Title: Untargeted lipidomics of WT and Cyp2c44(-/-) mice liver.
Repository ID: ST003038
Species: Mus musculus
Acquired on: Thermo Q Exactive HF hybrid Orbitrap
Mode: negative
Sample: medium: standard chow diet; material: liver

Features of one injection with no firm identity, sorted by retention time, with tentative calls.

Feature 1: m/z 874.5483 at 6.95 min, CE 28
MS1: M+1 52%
814.5253	100 <C43H77NO11P- loss of C2H4O2>
255.2335	85 <C16H31O2->
283.2650	21 <C18H35O2->
78.9586	20 <O3P->
815.5284	16
351.2191	15 <C20H31O5->
152.9962	11 <C3H6O5P->
480.3068	11
333.2061	9
61.9882	9
224.0692	8 <C7H15NO5P->
256.2362	7
179.1439	7 <C12H19O->
168.0433	7 <C4H11NO4P->
99.0454	6 <C5H7O2->
97.0296	5 <C5H5O2->
109.0661	5 <C7H9O->
153.0558	5 <C8H9O3->
255.2034	4
205.1598	4
814.7025	3
69.0337	3
129.0562	3
289.2161	3
83.0501	3
644.3923	3
96.9702	3
810.5270	3
ID: Tentative composition C45H81NO13P-.

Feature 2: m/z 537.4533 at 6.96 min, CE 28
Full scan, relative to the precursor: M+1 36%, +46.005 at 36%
537.4519	100 <precursor>
479.4106	34 <C30H55O4- loss of C3H6O>
519.4467	10
493.4625	10 <C32H61O3- loss of CO2>
112.9859	8
475.4558	6
312.2986	6
463.4131	4
68.9946	3
57.0345	3 <C3H5O->
480.4100	3
435.4176	3
73.0290	3 <C3H5O2->
59.0139	2 <C2H3O2->
87.0086	2 <C3H3O3->
491.4460	2 <C32H59O3- loss of CH2O2>
501.4306	2 <C33H57O3- loss of 2 H2O>
311.2960	2 <C20H39O2->
300.9706	2
473.4337	1
81.0394	1
257.0988	1
190.0807	1
114.1367	1
ID: Ion formula C33H61O5-; adduct and structure open. A better scan would help confirm this.

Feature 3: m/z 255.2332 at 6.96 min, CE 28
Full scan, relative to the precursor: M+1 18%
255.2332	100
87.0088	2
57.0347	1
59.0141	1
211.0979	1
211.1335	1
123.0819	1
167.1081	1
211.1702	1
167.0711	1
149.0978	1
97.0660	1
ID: Ion formula C16H31O2-; adduct and structure open. Possibly formed in the source.

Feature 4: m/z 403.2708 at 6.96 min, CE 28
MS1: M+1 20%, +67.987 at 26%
101.0248	100 <C4H5O3->
339.2556	89 <C20H35O4- loss of CH2O2 + H2O>
300.9651	38
87.0087	28 <C3H3O3->
73.0288	25 <C3H5O2->
57.0348	21 <C3H5O->
59.0141	18 <C2H3O2->
97.0662	16 <C6H9O->
273.0996	15
99.0455	14 <C5H7O2->
113.0610	13 <C6H9O2->
224.8772	12
314.7224	12
271.3240	12
68.0155	12
180.9052	10
ID: Tentative composition C21H39O7-.

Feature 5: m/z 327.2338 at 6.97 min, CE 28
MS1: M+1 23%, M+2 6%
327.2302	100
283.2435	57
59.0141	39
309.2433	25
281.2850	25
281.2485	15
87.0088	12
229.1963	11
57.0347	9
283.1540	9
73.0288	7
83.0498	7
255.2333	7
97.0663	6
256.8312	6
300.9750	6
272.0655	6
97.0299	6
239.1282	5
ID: Losses from the precursor: CO2 to 283.2435. Fragments with one fitting formula: 97.0663 C6H9O-, 97.0299 C5H5O2-, 87.0088 C3H3O3-, 59.0141 C2H3O2-, 57.0347 C3H5O-.

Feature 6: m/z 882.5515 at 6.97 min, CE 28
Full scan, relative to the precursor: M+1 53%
822.5310	100 <C45H77NO10P- loss of C2H4O2>
255.2333	60 <C16H31O2->
823.5327	16
78.9587	11 <O3P->
359.2237	11 <C22H31O4->
283.2653	10 <C18H35O2->
152.9964	7 <C3H6O5P->
193.1241	6 <C12H17O2->
168.0433	6 <C4H11NO4P->
480.3100	5 <C23H47NO7P->
224.0689	5 <C7H15NO5P->
97.0299	4
256.2358	4
279.2332	3
297.2229	2
215.1806	2
ID: Tentatively the lipid PC 38:6;O2 (C46H80NO10P, [M+HCOO]-).

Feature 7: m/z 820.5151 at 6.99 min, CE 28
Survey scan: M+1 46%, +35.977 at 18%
820.5142	100 <precursor>
281.2491	98 <C18H33O2->
359.2250	20
233.1547	17 <C15H21O2->
255.2324	16 <C16H31O2->
78.9586	15 <O3P->
760.5048	14
140.0121	10 <C2H7NO4P->
196.0390	9 <C5H11NO5P->
256.2364	6
759.5043	6
300.9565	6
282.2523	6
57.0346	5 <C3H5O->
109.0659	5 <C7H9O->
478.2959	5
189.1649	4 <C14H21->
59.0140	4 <C2H3O2->
112.9857	4
97.0659	4
152.9963	4
283.2641	4
301.1809	3
101.0243	3
95.0504	3
61.9882	3
83.0498	3
122.0016	3
ID: Likely the lipid PE 40:7;O2 (C45H76NO10P, [M-H]-).

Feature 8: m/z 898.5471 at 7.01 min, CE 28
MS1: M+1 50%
838.5252	100 <C45H77NO11P- loss of C2H4O2>
255.2334	97 <C16H31O2->
283.2647	46 <C18H35O2->
78.9588	33 <O3P->
152.9962	33 <C3H6O5P->
839.5265	20
480.3125	18 <C30H42NO4->
224.0705	12 <C7H15NO5P->
375.2178	9 <C22H31O5->
168.0436	9 <C4H11NO4P->
281.2491	8 <C18H33O2->
241.0118	7 <C6H10O8P->
69.0338	7 <C4H5O->
256.2359	7
101.0248	6 <C4H5O3->
83.0500	5 <C5H7O->
109.0663	4 <C7H9O->
97.0660	4 <C6H9O->
437.2687	4
113.0248	4 <C5H5O3->
852.5299	4
297.2451	4
123.0820	4
167.1086	4
284.2669	4
107.0505	4
303.2303	3
85.0293	3
ID: Tentative composition C47H81NO13P-. This ion alone may not settle the call.

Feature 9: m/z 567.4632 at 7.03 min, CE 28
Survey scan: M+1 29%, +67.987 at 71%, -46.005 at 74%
567.4645	100 <precursor>
283.2644	11 <C18H35O2->
59.0141	10 <C2H3O2->
87.0089	9 <C3H3O3->
477.4314	8 <C31H57O3- loss of C3H6O3>
465.4316	8 <C30H57O3->
124.0075	6
508.3392	5
549.4741	5
505.4627	5 <C33H61O3- loss of CH2O3>
57.0346	5 <C3H5O->
300.9774	4
73.0287	4 <C3H5O2->
89.0242	4 <C3H5O3->
523.4692	4
255.2327	3 <C16H31O2->
481.4227	3
437.3979	3
521.4551	3
71.0130	3 <C3H3O2->
99.0450	3 <C5H7O2->
395.3499	3
63.0555	2
423.3877	2
63.0520	2
537.4511	2 <C33H61O5- loss of CH2O>
495.4405	2
300.9408	2
ID: Tentative composition C34H63O6-. A better scan would help confirm this.

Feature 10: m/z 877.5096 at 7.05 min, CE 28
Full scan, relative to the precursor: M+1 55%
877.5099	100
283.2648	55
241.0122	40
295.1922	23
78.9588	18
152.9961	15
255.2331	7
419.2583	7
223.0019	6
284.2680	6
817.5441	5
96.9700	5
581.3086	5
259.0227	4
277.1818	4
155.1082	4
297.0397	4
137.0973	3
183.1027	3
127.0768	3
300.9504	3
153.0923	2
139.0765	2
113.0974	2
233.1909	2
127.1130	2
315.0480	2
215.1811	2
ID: Fragments with one fitting formula: 155.1082 C9H15O2-, 137.0973 C9H13O-.

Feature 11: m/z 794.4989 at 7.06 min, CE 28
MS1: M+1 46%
794.4983	100 <precursor>
255.2333	92 <C16H31O2->
359.2236	14 <C22H31O4->
78.9588	14 <O3P->
193.1239	12 <C12H17O2->
140.0122	11
196.0383	10
283.2650	10 <C18H35O2->
97.0300	7 <C5H5O2->
256.2366	7
59.0141	6 <C2H3O2->
452.2763	6 <C19H44NNaO7P->
152.9962	6
281.2480	4 <C18H33O2->
95.0504	3
341.2119	3
57.0349	3
69.0337	3
279.2332	3
83.0500	3
297.2227	3
137.0976	2
97.0664	2
121.1022	2
149.0977	2
109.0658	2
ID: Likely the lipid PE 36:3;O2 (C41H76NO10P, [M+Na-2H]-). This ion alone may not settle the call.

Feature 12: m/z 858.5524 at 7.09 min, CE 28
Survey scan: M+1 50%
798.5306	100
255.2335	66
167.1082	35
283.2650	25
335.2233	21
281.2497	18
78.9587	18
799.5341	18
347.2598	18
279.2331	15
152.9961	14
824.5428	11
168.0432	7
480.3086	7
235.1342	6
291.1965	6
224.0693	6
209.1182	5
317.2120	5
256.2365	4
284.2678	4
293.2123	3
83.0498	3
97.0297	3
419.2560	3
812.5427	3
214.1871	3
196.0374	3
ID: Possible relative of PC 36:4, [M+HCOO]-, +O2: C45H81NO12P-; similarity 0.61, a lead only. Losses from the precursor: C2H4O2 to 798.5306.

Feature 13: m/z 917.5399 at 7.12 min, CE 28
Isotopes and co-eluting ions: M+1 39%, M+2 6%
917.5411	100 <precursor>
465.3047	37
283.2647	36 <C18H35O2->
241.0121	34 <C6H10O8P->
78.9587	16 <O3P->
335.2237	13 <C20H31O4->
152.9961	9 <C3H6O5P->
96.9604	7
167.1078	7 <C10H15O2->
317.2129	6 <C20H29O3->
223.0019	4 <C6H8O7P->
466.3072	4
96.9699	3 <H2O4P->
581.3108	3 <C27H50O11P->
259.0229	3 <C6H12O9P->
284.2680	3
101.9488	3
419.2576	3 <C21H40O6P->
599.3161	2
297.0392	2 <C9H14O9P->
179.1077	2 <C11H15O2->
113.0974	2 <C7H13O->
193.1234	2 <C12H17O2->
273.2221	2 <C19H29O->
235.1329	2
315.0490	2 <C9H16O10P->
151.1131	2 <C10H15O->
173.1340	2 <C13H17->
ID: Ion formula C47H82O15P-; adduct and structure open. Class: Glycerophospholipids.

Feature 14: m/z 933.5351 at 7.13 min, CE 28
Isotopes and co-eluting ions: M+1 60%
933.5356	100 <precursor>
465.3047	70
466.3079	42
241.0121	32 <C6H10O8P->
467.3062	29
283.2646	28 <C18H35O2->
96.9603	21
78.9586	13 <O3P->
152.9962	10 <C3H6O5P->
351.2186	8 <C20H31O5->
333.2083	4 <C20H29O4->
419.2564	4 <C21H40O6P->
259.0217	4
96.9697	4 <H2O4P->
223.0006	3
179.1449	3 <C12H19O->
599.3175	3
98.9563	3
581.3091	3
109.0660	3
315.0492	2
297.0385	2
99.0453	2
205.1598	2
289.2175	2
300.9491	2
284.2679	2
97.0296	2
ID: Tentative composition C47H82O16P-.

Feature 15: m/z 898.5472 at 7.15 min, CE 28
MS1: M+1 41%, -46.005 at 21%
838.5245	100 <C45H77NO11P- loss of C2H4O2>
255.2332	79 <C16H31O2->
465.3046	62 <C33H39NO-•>
466.3082	37 <C26H45NO4P->
152.9959	20 <C3H6O5P->
839.5283	18
78.9587	18 <O3P->
96.9605	17
283.2646	15 <C18H35O2->
480.3102	13 <C23H47NO7P->
281.2488	10 <C18H33O2->
256.2382	9
97.0662	9 <C6H9O->
375.2180	9 <C22H31O5->
300.9647	8
224.0696	8 <C7H15NO5P->
168.0428	6 <C4H11NO4P->
467.3051	6
141.0560	5 <C7H9O3->
241.0114	5 <C6H10O8P->
121.0662	4 <C8H9O->
852.5382	4
838.3370	4
69.0338	3
123.0819	3
111.0455	3
313.2174	3
468.3061	3
ID: Tentative composition C47H81NO13P-. This ion alone may not settle the call.

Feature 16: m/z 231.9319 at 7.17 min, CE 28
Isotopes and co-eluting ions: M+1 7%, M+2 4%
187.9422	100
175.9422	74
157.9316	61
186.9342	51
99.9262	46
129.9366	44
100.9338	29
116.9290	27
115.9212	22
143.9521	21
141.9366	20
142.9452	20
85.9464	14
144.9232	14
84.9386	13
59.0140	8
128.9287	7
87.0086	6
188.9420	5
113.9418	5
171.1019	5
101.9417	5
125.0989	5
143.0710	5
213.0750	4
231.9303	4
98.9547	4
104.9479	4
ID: Reads as inorganic or metal-containing ion.

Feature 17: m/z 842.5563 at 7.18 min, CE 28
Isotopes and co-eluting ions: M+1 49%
782.5259	100
283.2646	78 <C18H35O2->
279.2333	65 <C18H31O2->
295.2288	54 <C18H31O3->
255.2334	46 <C16H31O2->
152.9960	39 <C3H6O5P->
78.9587	35 <O3P->
277.2177	27 <C18H29O2->
171.1029	20 <C9H15O3->
281.2484	19 <C18H33O2->
347.2608	16 <C22H35O3->
783.5328	15
61.9883	11
755.4885	9 <C41H72O10P- loss of C4H9NO>
168.0435	9 <C4H11NO4P->
280.2368	8
419.2562	8 <C21H40O6P->
284.2690	8
224.0695	7 <C7H15NO5P->
319.1917	6 <C19H27O4->
256.2360	6
466.3105	5 <C26H45NO4P->
140.0124	5 <C2H7NO4P->
335.2220	5 <C20H31O4->
437.2689	5
83.0502	5 <C5H7O->
300.9848	5
465.3057	5
ID: Tentative composition C45H81NO11P-. Class: Glycerophospholipids.

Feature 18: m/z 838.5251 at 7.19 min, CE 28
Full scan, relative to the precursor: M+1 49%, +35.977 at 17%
838.5226	100 <precursor>
283.2647	77 <C18H35O2->
255.2333	23 <C16H31O2->
281.2487	14 <C18H33O2->
78.9587	14 <O3P->
196.0385	11
375.2191	10 <C22H31O5->
152.9963	10
140.0123	9
212.9510	8
284.2674	8
792.5156	8 <C42H76NNaO9P- loss of CH2O2>
61.9883	7
480.3084	6
282.2524	6
59.0140	6 <C2H3O2->
300.9606	5
778.5053	5 <C43H73NO9P- loss of H5NaO2>
465.3061	4
69.0337	4 <C4H5O->
109.0660	4 <C7H9O->
71.0492	3
123.0818	3
97.0660	3
83.0499	3
95.0504	3
466.3106	3
315.1978	3
ID: Tentative composition C43H78NNaO11P-. This ion alone may not settle the call.

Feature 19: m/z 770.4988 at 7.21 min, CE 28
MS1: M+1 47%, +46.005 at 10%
770.4988	100 <precursor>
255.2336	71 <C16H31O2->
281.2490	60 <C18H33O2->
291.1975	35 <C18H27O3->
167.1078	29 <C10H15O2->
209.1189	28 <C12H17O3->
78.9586	17 <O3P->
335.2245	16 <C20H31O4->
309.2067	14 <C18H29O4->
140.0121	14 <C2H7NO4P->
279.2344	12 <C18H31O2->
196.0384	12 <C5H11NO5P->
283.2655	10 <C18H35O2->
256.2363	8
165.1286	7 <C11H17O->
247.2075	7 <C17H27O->
59.0140	6 <C2H3O2->
293.2129	5 <C18H29O3->
152.9962	5 <C3H6O5P->
300.9628	5
452.2804	5 <C21H43NO7P->
282.2521	5
193.1242	4 <C12H17O2->
281.2144	4
57.0348	4 <C3H5O->
235.1337	4 <C14H19O3->
83.0498	4 <C5H7O->
255.2037	3
ID: Tentatively the lipid PE 36:4;O2 (C41H74NO10P, [M-H]-).
